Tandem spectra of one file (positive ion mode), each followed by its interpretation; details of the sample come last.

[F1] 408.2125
mz=86.0968 rel_int=20 ann=C5H12N+
mz=110.0597 rel_int=14 ann=C6H8NO+
mz=120.0796 rel_int=100 ann=C8H10N+
mz=129.1016 rel_int=23 ann=C6H13N2O+
mz=136.0750 rel_int=18 ann=C8H10NO+
mz=166.0870 rel_int=24
mz=197.1263 rel_int=19
mz=199.1765 rel_int=15
mz=226.1244 rel_int=19
mz=231.1161 rel_int=14 ann=C18H15+
mz=276.1322 rel_int=28 ann=C14H18N3O3+
mz=277.1152 rel_int=19
mz=292.1993 rel_int=16
mz=364.1869 rel_int=14
Likely formula C20H29N3O6 ([M+H]+, ion C20H30N3O6+). A better scan would help confirm this. Observed at 3.1 min.
Structure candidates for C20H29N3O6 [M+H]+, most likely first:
- Glu-Ile-Phe, CCC(C)C(NC(=O)C(N)CCC(=O)O)C(=O)NC(Cc1ccccc1)C(=O)O: 24%
- Glu-Leu-Phe, CC(C)CC(NC(=O)C(N)CCC(=O)O)C(=O)NC(Cc1ccccc1)C(=O)O: 6%
- Leu-Glu-Phe, CC(C)CC(N)C(=O)NC(CCC(=O)O)C(=O)NC(Cc1ccccc1)C(=O)O: 4%
- Ile-Glu-Phe, CCC(C)C(N)C(=O)NC(CCC(=O)O)C(=O)NC(Cc1ccccc1)C(=O)O: 3%
- none of these: 63%

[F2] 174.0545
mz=102.0347 rel_int=6
mz=102.9465 rel_int=7
mz=104.0547 rel_int=14
mz=105.0528 rel_int=8
mz=118.0657 rel_int=20
mz=128.0483 rel_int=100 ann=C9H6N+ (loss of CH2O2)
mz=132.0414 rel_int=27
mz=144.0542 rel_int=6
mz=146.0597 rel_int=53 ann=C9H8NO+ (loss of CO)
mz=160.0593 rel_int=5
Tentatively (2-oxo-2,3-dihydro-1H-indol-3-yl)acetic acid, O=C(O)CC1C(O)=Nc2ccccc21 (C10H9NO3, [M+H-H2O]+). This ion alone may not settle the call. Observed at 2.4 min.

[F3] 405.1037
mz=86.0968 rel_int=14
mz=120.0811 rel_int=64 ann=C8H10N+
mz=129.1019 rel_int=20
mz=146.0601 rel_int=15 ann=C9H8NO+ (piece *CC1C(O)=Nc2ccccc21)
mz=183.1480 rel_int=11
mz=188.0673 rel_int=13 ann=C9H11NNaO2+
mz=197.0965 rel_int=10
mz=211.1152 rel_int=11
mz=214.0463 rel_int=100 ann=C10H9NNaO3+
mz=215.0484 rel_int=29
mz=233.1709 rel_int=13
mz=252.0844 rel_int=10
mz=253.0911 rel_int=13
mz=255.1143 rel_int=10
Likely (2-oxo-2,3-dihydro-1H-indol-3-yl)acetic acid, O=C(O)CC1C(O)=Nc2ccccc21 (C10H9NO3, [2M+Na]+). This ion alone may not settle the call. Observed at 2.4 min.

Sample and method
Organism: Mus musculus
MS platform: impact
Run details: method: C18 RP-UHPLC, Bruker Maxis Impact, positive ESI; extract: methanol-water (1:1); health: healthy; material: caecum tissue
Dataset: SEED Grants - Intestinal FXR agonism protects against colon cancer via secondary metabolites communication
